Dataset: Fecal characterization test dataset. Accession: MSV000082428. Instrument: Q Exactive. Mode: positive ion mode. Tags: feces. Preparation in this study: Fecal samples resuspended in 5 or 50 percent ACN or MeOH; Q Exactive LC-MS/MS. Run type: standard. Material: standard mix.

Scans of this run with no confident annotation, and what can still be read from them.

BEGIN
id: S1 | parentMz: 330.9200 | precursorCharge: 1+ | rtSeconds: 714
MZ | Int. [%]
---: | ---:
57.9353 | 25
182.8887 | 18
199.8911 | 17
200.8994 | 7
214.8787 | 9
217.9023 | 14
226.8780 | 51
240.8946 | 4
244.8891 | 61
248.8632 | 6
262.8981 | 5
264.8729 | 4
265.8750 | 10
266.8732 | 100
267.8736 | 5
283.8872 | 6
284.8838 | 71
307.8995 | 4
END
Reads as inorganic or metal-containing ion.

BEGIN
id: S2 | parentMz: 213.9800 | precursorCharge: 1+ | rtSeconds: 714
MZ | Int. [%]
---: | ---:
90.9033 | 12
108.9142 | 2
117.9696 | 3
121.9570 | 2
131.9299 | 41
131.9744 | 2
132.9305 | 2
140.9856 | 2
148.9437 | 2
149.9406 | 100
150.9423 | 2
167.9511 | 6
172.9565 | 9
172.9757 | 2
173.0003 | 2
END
Reads as inorganic or metal-containing ion.

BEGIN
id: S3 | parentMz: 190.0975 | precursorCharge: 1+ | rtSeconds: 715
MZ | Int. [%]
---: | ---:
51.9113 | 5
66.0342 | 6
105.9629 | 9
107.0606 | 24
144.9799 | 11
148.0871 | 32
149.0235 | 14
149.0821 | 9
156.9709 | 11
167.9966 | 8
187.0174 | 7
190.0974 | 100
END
Ion formula probably C10H12N3O+.

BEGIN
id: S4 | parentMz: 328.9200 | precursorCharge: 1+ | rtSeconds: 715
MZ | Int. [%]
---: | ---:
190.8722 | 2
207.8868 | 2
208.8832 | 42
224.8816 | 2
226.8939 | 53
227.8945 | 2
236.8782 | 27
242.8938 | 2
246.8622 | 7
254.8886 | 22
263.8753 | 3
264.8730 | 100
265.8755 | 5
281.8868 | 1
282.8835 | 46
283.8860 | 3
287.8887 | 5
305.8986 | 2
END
Reads as inorganic or metal-containing ion.

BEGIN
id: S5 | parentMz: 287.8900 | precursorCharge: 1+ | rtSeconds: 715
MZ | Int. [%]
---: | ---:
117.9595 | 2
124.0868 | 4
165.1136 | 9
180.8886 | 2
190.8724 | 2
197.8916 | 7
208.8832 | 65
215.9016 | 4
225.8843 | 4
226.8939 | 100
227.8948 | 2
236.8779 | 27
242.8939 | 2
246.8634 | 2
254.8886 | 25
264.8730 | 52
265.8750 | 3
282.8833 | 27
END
Reads as inorganic or metal-containing ion.

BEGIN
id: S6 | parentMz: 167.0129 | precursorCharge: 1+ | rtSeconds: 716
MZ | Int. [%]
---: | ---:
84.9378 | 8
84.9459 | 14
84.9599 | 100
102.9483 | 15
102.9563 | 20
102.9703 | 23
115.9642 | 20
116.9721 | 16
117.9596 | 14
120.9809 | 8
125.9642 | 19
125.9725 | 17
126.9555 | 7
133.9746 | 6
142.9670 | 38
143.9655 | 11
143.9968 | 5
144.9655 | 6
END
Reads as inorganic or metal-containing ion.

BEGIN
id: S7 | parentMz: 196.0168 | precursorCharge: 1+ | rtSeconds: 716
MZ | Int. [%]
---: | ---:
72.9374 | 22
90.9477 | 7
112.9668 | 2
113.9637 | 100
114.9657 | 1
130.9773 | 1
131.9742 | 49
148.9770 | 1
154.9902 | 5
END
Reads as inorganic or metal-containing ion.

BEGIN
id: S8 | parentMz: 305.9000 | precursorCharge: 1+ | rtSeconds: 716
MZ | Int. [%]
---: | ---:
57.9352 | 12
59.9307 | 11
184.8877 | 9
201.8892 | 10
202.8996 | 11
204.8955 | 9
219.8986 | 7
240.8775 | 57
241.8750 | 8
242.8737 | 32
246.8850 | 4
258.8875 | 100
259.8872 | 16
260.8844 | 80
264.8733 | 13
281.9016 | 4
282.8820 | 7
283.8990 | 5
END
Reads as inorganic or metal-containing ion.
